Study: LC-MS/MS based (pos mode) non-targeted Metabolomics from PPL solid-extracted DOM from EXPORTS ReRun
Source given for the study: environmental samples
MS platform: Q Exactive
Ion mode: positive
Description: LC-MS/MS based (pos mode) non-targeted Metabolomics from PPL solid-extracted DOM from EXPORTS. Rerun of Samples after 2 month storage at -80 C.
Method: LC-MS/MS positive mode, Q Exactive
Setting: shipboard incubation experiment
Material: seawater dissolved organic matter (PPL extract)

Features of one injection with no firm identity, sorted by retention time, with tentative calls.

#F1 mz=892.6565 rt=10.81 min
89.0601 100 C4H9O2+
133.0859 36 C6H13O3+
71.0861 32 C5H11+
85.1016 19 C6H13+
87.0445 16 C4H7O2+
73.0653 12 C4H9O+
177.1121 10 C8H17O4+
117.0911 7 C6H13O2+
74.0970 7
183.1622 6
Call: Tentatively CCCCCCCCCCCCCCOCCOCCOCCOCCOCCOCCOCCOCCOCCOCCOCCOCCOCCOCCOCCO or a related isomer (C44H90O16, [M+NH4]+).
Candidates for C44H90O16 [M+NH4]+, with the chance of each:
CCCCCCCCCCCCCCOCCOCCOCCOCCOCCOCCOCCOCCOCCOCCOCCOCCOCCOCCOCCO, p=0.33
none of these, p=0.67

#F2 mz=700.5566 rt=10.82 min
57.0706 100 C4H9+
85.1017 83 C6H13+
71.0862 83 C5H11+
89.0602 42 C4H9O2+
59.0498 21 C3H7O+
99.1173 18 C7H15+
133.0861 18 C6H13O3+
117.0912 17 C6H13O2+
74.0970 15
73.0654 12 C4H9O+
Call: Likely formula C36H74O11 ([M+NH4]+, ion C36H78NO11+).
Candidates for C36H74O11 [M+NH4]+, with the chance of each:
CCCCCCCCCCCCOCC(C)OCC(C)OCC(C)OCC(C)OCCOCCOCCOCCOCCOCCO, p=0.30
none of these, p=0.70

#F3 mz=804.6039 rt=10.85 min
89.0601 100 C4H9O2+
133.0859 37 C6H13O3+
57.0705 34 C4H9+
71.0861 33 C5H11+
85.1017 21 C6H13+
87.0445 13 C4H7O2+
73.0654 12 C4H9O+
177.1121 10 C8H17O4+
117.0913 8 C6H13O2+
83.0861 4 C6H11+
Call: Tentatively CCCCCCCCCCCCCCOCCOCCOCCOCCOCCOCCOCCOCCOCCOCCOCCOCCOCCO or a related isomer (C40H82O14, [M+NH4]+). Likely class: Organooxygen compounds.
Candidates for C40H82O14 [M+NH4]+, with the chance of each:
CCCCCCCCCCCCCCOCCOCCOCCOCCOCCOCCOCCOCCOCCOCCOCCOCCOCCO, p=0.52
none of these, p=0.48

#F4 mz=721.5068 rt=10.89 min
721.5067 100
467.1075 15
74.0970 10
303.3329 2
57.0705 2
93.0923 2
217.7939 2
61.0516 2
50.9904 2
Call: The ion is C36H74NaO12+. This ion alone may not settle the call.

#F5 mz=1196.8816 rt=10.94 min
117.0912 100 C6H13O2+
115.0756 40 C6H11O2+
87.0445 32 C4H7O2+
99.0809 29 C6H11O+
175.1328 27 C9H19O3+
157.1225 15 C9H17O2+
101.0963 11 C6H13O+
97.0656 10 C6H9O+
233.1740 5
83.0856 3
Call: Tentatively CC(O)COC(C)COC(C)COC(C)COC(C)COC(C)COC(C)COC(C)COC(C)COC(C)COC(C)COC(C)COC(C)COC(C)COC(C)COC(C)COC(C)COC(C)COC(C)COC(C)CO (C60H122O21, [M+NH4]+).
Candidates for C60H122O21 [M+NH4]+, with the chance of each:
CC(O)COC(C)COC(C)COC(C)COC(C)COC(C)COC(C)COC(C)COC(C)COC(C)COC(C)COC(C)COC(C)COC(C)COC(C)COC(C)COC(C)COC(C)COC(C)COC(C)CO, p=0.65
none of these, p=0.35

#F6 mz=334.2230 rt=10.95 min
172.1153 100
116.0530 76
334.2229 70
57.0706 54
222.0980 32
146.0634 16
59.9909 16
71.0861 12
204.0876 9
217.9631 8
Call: Fragments with one fitting formula: 71.0861 C5H11+.

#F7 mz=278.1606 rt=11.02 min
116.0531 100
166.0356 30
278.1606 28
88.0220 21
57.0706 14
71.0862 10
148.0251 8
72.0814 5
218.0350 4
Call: Fragments with one fitting formula: 72.0814 C4H10N+. Formula candidates: C13H28NOS2+ (score 0.17, explains 69%).

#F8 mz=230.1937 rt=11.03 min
118.0687 100 C5H12NS+ (C8H16 lost)
230.1935 69 C13H28NS+ (precursor)
116.0710 14
71.0863 7 C5H11+ (C8H17NS lost)
150.9991 6
55.0714 5
92.1023 5
127.1066 5
Call: Tentative composition C13H28NS+.

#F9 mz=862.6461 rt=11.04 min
89.0601 100 C4H9O2+
71.0862 31 C5H11+
133.0862 30 C6H13O3+
85.1017 20 C6H13+
87.0446 13 C4H7O2+
74.0969 10
73.0655 9 C4H9O+
117.0910 7 C6H13O2+
97.1017 6 C7H13+
177.1120 6 C8H17O4+
Call: Likely formula C43H88O15 ([M+NH4]+, ion C43H92NO15+).

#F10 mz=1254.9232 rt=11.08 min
117.0912 100 C6H13O2+
115.0756 41 C6H11O2+
87.0446 35 C4H7O2+
99.0808 33 C6H11O+
175.1329 23 C9H19O3+
97.0652 11 C6H9O+
101.0964 11 C6H13O+
157.1223 10 C9H17O2+
233.1738 6
159.1378 3
Call: [M+NH4]+ of C63H128O22, probably CC(O)COC(C)COC(C)COC(C)COC(C)COC(C)COC(C)COC(C)COC(C)COC(C)COC(C)COC(C)COC(C)COC(C)COC(C)COC(C)COC(C)COC(C)COC(C)COC(C)COC(C)CO.
Candidates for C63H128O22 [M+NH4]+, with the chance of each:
CC(O)COC(C)COC(C)COC(C)COC(C)COC(C)COC(C)COC(C)COC(C)COC(C)COC(C)COC(C)COC(C)COC(C)COC(C)COC(C)COC(C)COC(C)COC(C)COC(C)COC(C)CO, p=0.77
none of these, p=0.23

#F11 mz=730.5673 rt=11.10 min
74.0970 100
183.1624 53
89.0602 43 C4H9O2+
57.0705 19 C4H9+
133.0861 17 C6H13O3+
71.0861 14 C5H11+
85.1017 12 C6H13+
185.1590 10
59.0497 10 C3H7O+
147.1853 9
Call: Tentative composition C37H80NO12+. This spectrum alone may not be enough to confirm it.

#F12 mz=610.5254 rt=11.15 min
74.0970 100
57.0706 20 C4H9+
282.2793 16 C18H36NO+
71.0860 7 C5H11+
303.3242 6
89.0599 6
281.2943 5
85.1016 4 C6H13+
112.0767 4
166.0370 4
Call: Tentative composition C33H72NO8+. This spectrum alone may not be enough to confirm it.

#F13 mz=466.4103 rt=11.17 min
89.0602 100
133.0859 33
57.0706 32 C4H9+
71.0861 32 C5H11+
85.1017 24 C6H13+
74.0970 13
239.1488 8 C10H23O6+
177.1120 7
73.0654 6 C4H9O+
97.1016 4 C7H13+
Call: Tentatively CCCCCCCCCCCCCCCOCCOCCOCCOCCOCCO or a related isomer (C25H52O6, [M+NH4]+). Likely class: Organooxygen compounds.
Candidates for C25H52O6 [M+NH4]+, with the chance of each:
CCCCCCCCCCCCCCCOCCOCCOCCOCCOCCO, p=0.55
none of these, p=0.45

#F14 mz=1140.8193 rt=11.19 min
89.0602 100 C4H9O2+
133.0860 37 C6H13O3+
87.0446 21 C4H7O2+
85.1017 20 C6H13+
117.0914 9 C6H13O2+
177.1124 9 C8H17O4+
97.1014 6 C7H13+
83.0859 4 C6H11+
131.0704 4
Call: Tentatively Polyethylene glycol cetyl ether, CCCCCCCCCCCCCCCCOCCOCCOCCOCCOCCOCCOCCOCCOCCOCCOCCOCCOCCOCCOCCOCCOCCOCCOCCOCCO or a related isomer (C56H114O21, [M+NH4]+).
Candidates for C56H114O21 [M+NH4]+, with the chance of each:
Polyethylene glycol cetyl ether, CCCCCCCCCCCCCCCCOCCOCCOCCOCCOCCOCCOCCOCCOCCOCCOCCOCCOCCOCCOCCOCCOCCOCCOCCOCCO, p=0.37
none of these, p=0.63

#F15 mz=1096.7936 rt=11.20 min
89.0602 100 C4H9O2+
133.0860 40 C6H13O3+
87.0446 20 C4H7O2+
85.1018 16 C6H13+
117.0912 9 C6H13O2+
177.1125 9 C8H17O4+
97.1016 5 C7H13+
83.0860 4 C6H11+
131.0703 4
Call: Tentatively CCCCCCCCCCCCCCCCOCCOCCOCCOCCOCCOCCOCCOCCOCCOCCOCCOCCOCCOCCOCCOCCOCCOCCOCCO or a related isomer (C54H110O20, [M+NH4]+).
Candidates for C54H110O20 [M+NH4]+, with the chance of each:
CCCCCCCCCCCCCCCCOCCOCCOCCOCCOCCOCCOCCOCCOCCOCCOCCOCCOCCOCCOCCOCCOCCOCCOCCO, p=0.36
none of these, p=0.64
